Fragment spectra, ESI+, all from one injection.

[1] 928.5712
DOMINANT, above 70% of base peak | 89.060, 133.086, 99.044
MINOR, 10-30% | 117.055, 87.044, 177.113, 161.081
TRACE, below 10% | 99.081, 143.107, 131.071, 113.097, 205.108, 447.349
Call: Low-mass fragments fit 161.081 C7H13O4+, 143.107 C8H15O2+, 117.055 C5H9O3+, 99.081 C6H11O+, 99.044 C5H7O2+, 89.060 C4H9O2+, 87.044 C4H7O2+. Possible markers: 89.060 (polyethylene glycol unit). No formula scored well. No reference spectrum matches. It comes off at 6.4 min.

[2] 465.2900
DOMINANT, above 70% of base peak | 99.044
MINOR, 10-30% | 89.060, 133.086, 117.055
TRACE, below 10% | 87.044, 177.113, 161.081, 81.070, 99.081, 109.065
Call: Low-mass fragments fit 117.055 C5H9O3+, 99.044 C5H7O2+, 89.060 C4H9O2+, 87.044 C4H7O2+. Possible markers: 89.060 (polyethylene glycol unit). Candidate ion formulas, none certain: C23H47O5P2+ (score 0.11, explains 89%). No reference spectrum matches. It comes off at 6.6 min.

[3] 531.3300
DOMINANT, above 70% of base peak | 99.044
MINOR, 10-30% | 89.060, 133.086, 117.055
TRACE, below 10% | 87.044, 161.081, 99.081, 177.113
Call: Candidate ion formulas, none certain: C29H48NaO7+ (score 0.58, explains 95%). Top candidate: [M+Na]+ of C29H48O7. Under C29H48NaO7+: assigned ions: 117.055 C5H9O3+, 99.044 C5H7O2+, 87.044 C4H7O2+. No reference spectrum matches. It comes off at 6.7 min.

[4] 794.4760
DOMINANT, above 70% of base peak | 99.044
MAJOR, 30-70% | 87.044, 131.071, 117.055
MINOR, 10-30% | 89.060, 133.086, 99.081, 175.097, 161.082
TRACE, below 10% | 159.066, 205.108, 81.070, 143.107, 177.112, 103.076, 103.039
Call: Low-mass fragments fit 161.082 C7H13O4+, 159.066 C7H11O4+, 131.071 C6H11O3+, 117.055 C5H9O3+, 99.081 C6H11O+, 99.044 C5H7O2+, 89.060 C4H9O2+, 87.044 C4H7O2+. Possible markers: 89.060 (polyethylene glycol unit). No formula scored well. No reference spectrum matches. It comes off at 6.9 min.

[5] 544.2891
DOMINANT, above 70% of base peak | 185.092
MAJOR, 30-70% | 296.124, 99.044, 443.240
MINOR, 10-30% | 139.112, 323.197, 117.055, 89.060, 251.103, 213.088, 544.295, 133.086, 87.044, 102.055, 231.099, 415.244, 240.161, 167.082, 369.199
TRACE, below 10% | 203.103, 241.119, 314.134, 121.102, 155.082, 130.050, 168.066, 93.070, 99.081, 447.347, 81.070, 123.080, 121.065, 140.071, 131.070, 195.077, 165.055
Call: Low-mass fragments fit 168.066 C8H10NO3+, 167.082 C8H11N2O2+, 155.082 C7H11N2O2+, 139.112 C9H15O+, 130.050 C5H8NO3+, 121.102 C9H13+, 117.055 C5H9O3+, 102.055 C4H8NO2+, 99.081 C6H11O+, 99.044 C5H7O2+, 93.070 C7H9+, 89.060 C4H9O2+, 87.044 C4H7O2+, 81.070 C6H9+. Possible markers: 89.060 (polyethylene glycol unit). No formula scored well. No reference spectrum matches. It comes off at 7.7 min.

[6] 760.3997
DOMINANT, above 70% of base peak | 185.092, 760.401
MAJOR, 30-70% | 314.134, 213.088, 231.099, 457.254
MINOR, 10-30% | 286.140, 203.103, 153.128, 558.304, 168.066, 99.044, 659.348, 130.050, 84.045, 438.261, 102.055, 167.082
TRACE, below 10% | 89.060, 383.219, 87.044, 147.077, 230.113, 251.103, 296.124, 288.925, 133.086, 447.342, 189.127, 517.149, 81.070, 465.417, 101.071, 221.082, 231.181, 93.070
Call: Low-mass fragments fit 168.066 C8H10NO3+, 167.082 C8H11N2O2+, 153.128 C10H17O+, 147.077 C5H11N2O3+, 130.050 C5H8NO3+, 102.055 C4H8NO2+, 101.071 C4H9N2O+, 99.044 C5H7O2+, 89.060 C4H9O2+, 87.044 C4H7O2+, 84.045 C4H6NO+, 81.070 C6H9+. Possible markers: 84.045 (glutamate or glutamine fragment). No formula scored well. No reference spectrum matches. It comes off at 7.7 min.

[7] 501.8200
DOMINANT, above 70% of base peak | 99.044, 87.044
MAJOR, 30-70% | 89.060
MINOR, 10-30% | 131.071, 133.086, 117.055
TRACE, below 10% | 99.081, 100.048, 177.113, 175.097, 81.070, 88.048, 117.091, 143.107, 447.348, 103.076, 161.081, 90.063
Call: Low-mass fragments fit 131.071 C6H11O3+, 117.055 C5H9O3+, 99.081 C6H11O+, 99.044 C5H7O2+, 89.060 C4H9O2+, 87.044 C4H7O2+, 81.070 C6H9+. Possible markers: 89.060 (polyethylene glycol unit). No formula scored well. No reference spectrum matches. It comes off at 7.9 min.

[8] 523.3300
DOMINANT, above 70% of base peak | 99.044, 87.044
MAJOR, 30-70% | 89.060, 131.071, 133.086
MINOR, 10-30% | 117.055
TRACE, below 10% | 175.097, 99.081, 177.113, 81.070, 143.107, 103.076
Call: Low-mass fragments fit 131.071 C6H11O3+, 117.055 C5H9O3+, 99.081 C6H11O+, 99.044 C5H7O2+, 89.060 C4H9O2+, 87.044 C4H7O2+, 81.070 C6H9+. Possible markers: 89.060 (polyethylene glycol unit). No formula scored well. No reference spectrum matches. It comes off at 8.0 min.

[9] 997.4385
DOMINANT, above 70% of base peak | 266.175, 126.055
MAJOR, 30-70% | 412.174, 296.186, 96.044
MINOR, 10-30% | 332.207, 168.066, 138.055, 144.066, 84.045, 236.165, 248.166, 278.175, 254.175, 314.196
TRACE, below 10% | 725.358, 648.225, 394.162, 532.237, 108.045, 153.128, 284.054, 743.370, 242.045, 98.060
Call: Low-mass fragments fit 168.066 C8H10NO3+, 153.128 C10H17O+, 144.066 C6H10NO3+, 138.055 C7H8NO2+, 126.055 C6H8NO2+, 108.045 C6H6NO+, 96.044 C5H6NO+, 84.045 C4H6NO+. No formula scored well. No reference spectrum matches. It comes off at 8.0 min.

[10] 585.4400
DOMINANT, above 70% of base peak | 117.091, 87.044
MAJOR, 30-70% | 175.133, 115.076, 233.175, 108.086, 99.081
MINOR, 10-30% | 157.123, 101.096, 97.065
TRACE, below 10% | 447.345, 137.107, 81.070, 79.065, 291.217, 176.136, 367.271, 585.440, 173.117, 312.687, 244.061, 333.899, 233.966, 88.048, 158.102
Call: Low-mass fragments fit 157.123 C9H17O2+, 117.091 C6H13O2+, 115.076 C6H11O2+, 101.096 C6H13O+, 99.081 C6H11O+, 97.065 C6H9O+, 87.044 C4H7O2+, 81.070 C6H9+. No formula scored well. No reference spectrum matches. It comes off at 12.8 min.

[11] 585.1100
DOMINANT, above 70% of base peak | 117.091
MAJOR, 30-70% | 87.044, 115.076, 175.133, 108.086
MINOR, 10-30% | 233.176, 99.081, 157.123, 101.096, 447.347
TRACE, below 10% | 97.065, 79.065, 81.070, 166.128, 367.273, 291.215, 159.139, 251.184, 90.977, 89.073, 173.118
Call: Candidate ion formulas, none certain: C24H25O17+ (score 0.85, explains 70%). Top candidate: [M+H]+ of C24H24O17. Under C24H25O17+: fragments: 157.123 C9H17O2+, 117.091 C6H13O2+, 115.076 C6H11O2+, 101.096 C6H13O+, 99.081 C6H11O+, 97.065 C6H9O+, 87.044 C4H7O2+. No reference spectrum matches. It comes off at 12.9 min.

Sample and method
Source given for the study: environmental samples
Acquired on: Q Exactive
Material: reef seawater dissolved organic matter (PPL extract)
Setting: coral reef, Moorea
Extract: solid-phase extraction (PPL)
Data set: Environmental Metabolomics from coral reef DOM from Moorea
